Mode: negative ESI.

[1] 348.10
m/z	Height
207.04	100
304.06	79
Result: Ion formula probably C16H18N3O4S-. This scan alone may not settle the call. Elutes at 1202 s. Energy setting: 35.

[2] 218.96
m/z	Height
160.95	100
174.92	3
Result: Ion formula probably C8H5Cl2O3-. This scan alone may not settle the call. Elutes at 1202 s. Energy setting: 35.

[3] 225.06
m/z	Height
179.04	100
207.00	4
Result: Ion formula probably C7H13O8-. This scan alone may not settle the call. Elutes at 1203 s. Energy setting: 35.

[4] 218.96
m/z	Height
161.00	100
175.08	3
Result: Composition C8H5Cl2O3-; not identified further. This scan alone may not settle the call. Elutes at 1204 s. Energy setting: 35.

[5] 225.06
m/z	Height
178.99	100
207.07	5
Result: Ion formula probably C7H13O8-. This scan alone may not settle the call. Elutes at 1205 s. Energy setting: 35.

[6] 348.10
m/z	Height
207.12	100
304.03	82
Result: Ion formula probably C16H18N3O4S-. This scan alone may not settle the call. Elutes at 1206 s. Energy setting: 35.

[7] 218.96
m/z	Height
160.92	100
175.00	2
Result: Composition C8H5Cl2O3-; not identified further. This scan alone may not settle the call. Elutes at 1206 s. Energy setting: 35.

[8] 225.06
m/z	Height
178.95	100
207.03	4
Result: Ion formula probably C7H13O8-. This scan alone may not settle the call. Elutes at 1207 s. Energy setting: 35.

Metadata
Listed for the study as a whole: Jatropha curcas, blank sample
MS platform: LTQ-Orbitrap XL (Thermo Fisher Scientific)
This injection: tissue: fruit; dev stage: stage 4; organism: Jatropha curcas; isolate: KDRI2022_SE15_JC0004
Title: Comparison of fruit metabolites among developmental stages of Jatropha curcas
